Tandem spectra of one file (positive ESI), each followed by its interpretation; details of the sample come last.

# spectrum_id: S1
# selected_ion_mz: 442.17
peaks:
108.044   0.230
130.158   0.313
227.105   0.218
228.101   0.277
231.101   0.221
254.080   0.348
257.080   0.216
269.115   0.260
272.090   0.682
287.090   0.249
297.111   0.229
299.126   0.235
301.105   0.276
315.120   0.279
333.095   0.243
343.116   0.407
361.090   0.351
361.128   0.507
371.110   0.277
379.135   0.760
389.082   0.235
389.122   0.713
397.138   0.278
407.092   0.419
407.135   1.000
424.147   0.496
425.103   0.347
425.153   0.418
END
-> Low-mass fragments fit 130.158 C8H20N+, 108.044 C6H6NO+. No formula scored well. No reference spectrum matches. Eluted at 2.9 min.

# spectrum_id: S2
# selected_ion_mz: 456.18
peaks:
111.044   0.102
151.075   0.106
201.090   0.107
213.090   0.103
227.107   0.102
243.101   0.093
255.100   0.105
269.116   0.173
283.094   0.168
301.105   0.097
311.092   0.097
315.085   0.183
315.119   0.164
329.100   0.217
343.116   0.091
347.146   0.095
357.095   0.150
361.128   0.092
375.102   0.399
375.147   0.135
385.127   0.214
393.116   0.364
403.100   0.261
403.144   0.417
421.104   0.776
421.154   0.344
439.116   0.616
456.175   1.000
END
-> Low-mass fragments fit 111.044 C6H7O2+. No formula scored well. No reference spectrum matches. Eluted at 2.8 min.

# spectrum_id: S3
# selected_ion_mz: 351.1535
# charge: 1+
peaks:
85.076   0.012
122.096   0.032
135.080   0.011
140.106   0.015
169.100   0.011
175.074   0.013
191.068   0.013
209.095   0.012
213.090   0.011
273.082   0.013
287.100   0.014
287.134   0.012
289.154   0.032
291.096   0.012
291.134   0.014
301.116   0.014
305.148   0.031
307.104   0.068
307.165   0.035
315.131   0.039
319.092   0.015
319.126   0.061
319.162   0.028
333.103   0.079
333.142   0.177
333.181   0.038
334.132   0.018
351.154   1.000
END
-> Low-mass fragments fit 140.106 C8H14NO+, 122.096 C8H12N+, 85.076 C4H9N2+. No formula scored well. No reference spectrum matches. Eluted at 2.7 min.

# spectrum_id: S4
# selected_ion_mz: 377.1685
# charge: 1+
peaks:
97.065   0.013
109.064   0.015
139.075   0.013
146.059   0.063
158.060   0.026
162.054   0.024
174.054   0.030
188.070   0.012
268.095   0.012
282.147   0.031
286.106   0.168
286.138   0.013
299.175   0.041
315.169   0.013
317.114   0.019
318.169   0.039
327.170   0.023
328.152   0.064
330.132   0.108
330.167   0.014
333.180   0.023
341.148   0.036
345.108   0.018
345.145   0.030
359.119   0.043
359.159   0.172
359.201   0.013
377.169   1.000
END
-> Low-mass fragments fit 139.075 C8H11O2+, 109.064 C7H9O+, 97.065 C6H9O+. No formula scored well. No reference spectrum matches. Eluted at 2.9 min.

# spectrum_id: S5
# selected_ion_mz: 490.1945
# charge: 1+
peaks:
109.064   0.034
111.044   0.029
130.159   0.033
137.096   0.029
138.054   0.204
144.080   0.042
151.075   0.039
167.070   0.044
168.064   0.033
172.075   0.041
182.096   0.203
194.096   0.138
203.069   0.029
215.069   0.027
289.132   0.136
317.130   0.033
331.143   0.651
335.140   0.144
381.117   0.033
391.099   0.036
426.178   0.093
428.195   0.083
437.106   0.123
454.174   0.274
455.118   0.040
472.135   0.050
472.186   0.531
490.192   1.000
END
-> Low-mass fragments fit 167.070 C9H11O3+, 144.080 C10H10N+, 138.054 C7H8NO2+. No formula scored well. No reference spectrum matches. Eluted at 2.7 min.

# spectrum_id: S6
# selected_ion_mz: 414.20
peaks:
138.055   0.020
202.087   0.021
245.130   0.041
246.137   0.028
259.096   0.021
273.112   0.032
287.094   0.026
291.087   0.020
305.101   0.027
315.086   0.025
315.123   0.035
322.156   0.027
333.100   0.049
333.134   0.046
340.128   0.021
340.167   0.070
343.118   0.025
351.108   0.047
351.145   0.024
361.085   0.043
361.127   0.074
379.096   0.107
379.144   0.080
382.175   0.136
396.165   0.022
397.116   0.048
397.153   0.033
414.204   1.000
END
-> No formula scored well. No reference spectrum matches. Eluted at 2.7 min.

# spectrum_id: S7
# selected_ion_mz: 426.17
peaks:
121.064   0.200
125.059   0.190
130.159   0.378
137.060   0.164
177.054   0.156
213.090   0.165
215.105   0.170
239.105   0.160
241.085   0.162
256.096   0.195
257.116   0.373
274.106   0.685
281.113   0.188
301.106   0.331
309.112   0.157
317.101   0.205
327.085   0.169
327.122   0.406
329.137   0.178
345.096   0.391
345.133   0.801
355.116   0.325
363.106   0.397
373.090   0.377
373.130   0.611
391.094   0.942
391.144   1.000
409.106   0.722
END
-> Low-mass fragments fit 130.159 C8H20N+, 125.059 C7H9O2+, 121.064 C8H9O+. No formula scored well. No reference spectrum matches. Eluted at 2.8 min.

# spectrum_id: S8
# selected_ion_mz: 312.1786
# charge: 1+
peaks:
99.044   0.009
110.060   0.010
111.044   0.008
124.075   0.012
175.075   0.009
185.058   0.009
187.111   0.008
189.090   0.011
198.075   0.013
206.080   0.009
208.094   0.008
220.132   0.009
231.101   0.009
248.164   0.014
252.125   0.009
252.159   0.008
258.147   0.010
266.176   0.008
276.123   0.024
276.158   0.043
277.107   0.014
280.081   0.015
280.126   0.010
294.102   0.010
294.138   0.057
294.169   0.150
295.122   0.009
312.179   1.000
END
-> Low-mass fragments fit 124.075 C7H10NO+, 110.060 C6H8NO+, 99.044 C5H7O2+. No formula scored well. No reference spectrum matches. Eluted at 2.6 min.

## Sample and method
Source given for the study: environmental samples
Mass spectrometer: Q Exactive
Method: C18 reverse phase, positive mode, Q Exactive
Setting: Amazon rain-forest soil
Extract: solid phase extraction (PPL), methanol
Material: soil dissolved organic matter
Title: Soil DOM
Tags: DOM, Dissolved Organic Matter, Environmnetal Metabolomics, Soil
